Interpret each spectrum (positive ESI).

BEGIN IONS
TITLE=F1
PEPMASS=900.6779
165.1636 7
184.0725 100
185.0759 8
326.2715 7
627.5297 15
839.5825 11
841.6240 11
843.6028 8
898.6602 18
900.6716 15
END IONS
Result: Tentatively the lipid PC O-46:8 (C54H94NO7P, [M+H]+). A better scan would help confirm this. Retention 535 s.
Peak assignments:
  900.6716: C54H95NO7P+ precursor
  165.1636: C12H21+

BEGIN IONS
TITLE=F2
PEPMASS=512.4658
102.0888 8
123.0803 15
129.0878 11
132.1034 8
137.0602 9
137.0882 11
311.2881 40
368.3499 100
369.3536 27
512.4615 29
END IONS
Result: Ion formula probably C31H62NO4+. A better scan would help confirm this. Retention 538 s.

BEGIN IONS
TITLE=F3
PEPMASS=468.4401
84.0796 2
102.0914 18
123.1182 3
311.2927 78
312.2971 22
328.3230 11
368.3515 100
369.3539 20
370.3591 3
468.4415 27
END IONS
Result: [M+H]+ of C29H57NO3; a weak lead is CCCCCCCCCCCCCCCCCC(=O)OCCN1C(C)(C)CC(O)CC1(C)C or something close to it. Retention 542 s.

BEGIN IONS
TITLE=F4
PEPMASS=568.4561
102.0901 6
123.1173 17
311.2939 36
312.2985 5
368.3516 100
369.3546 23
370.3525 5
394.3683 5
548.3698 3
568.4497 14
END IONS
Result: Ion C33H62NO6+, likely [M+H]+ of C33H61NO6; structure open. Retention 543 s.
Peak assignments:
  568.4497: C33H62NO6+ precursor
  368.3516: C23H46NO2+
  311.2939: C20H39O2+
  123.1173: C9H15+
Structure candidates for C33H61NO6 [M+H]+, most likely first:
  CCCCCCCCCCCCCCCCCC(=O)OCCN1C(C)(C)CC(OC(=O)CCC(=O)O)CC1(C)C (in silico) (21%)
  none of these (79%)

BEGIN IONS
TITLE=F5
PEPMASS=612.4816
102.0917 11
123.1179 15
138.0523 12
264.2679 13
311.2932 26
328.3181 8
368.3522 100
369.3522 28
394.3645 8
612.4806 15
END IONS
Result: Tentatively the lipid HexCer 29:1;O2 (C35H67NO8, [M+H-H2O]+). Retention 543 s.
Peak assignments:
  612.4806: C35H66NO7+ precursor
  368.3522: C23H46NO2+
  311.2932: C20H39O2+
  264.2679: C18H34N+
  102.0917: C5H12NO+

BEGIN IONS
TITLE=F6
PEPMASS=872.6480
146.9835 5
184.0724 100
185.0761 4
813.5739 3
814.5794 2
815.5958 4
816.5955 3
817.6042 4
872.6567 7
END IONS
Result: Ion formula probably C52H91NO7P+. A better scan would help confirm this. Retention 545 s.
Peak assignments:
  872.6567: C52H91NO7P+ precursor
  146.9835: C4H4O4P+

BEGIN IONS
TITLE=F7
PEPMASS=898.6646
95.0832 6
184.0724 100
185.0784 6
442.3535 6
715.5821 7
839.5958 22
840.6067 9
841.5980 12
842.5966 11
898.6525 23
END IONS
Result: Ion formula probably C54H93NO7P+. A better scan would help confirm this. Retention 547 s.
Peak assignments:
  841.5980: C50H84NO7P+•

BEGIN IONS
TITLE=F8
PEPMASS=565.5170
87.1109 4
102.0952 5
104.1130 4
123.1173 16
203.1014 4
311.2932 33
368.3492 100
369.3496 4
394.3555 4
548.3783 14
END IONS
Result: Ion formula probably C36H69O4+. Much of the strong signal is not assigned to this ion. Retention 547 s.

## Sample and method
Source: Homo sapiens
MS platform: maXis
Material: sputum
Method: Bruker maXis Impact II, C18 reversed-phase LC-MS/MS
Clinical group: cystic fibrosis
Extract: ethyl acetate and methanol
Dataset: Longitudinal CF Sputum Samples
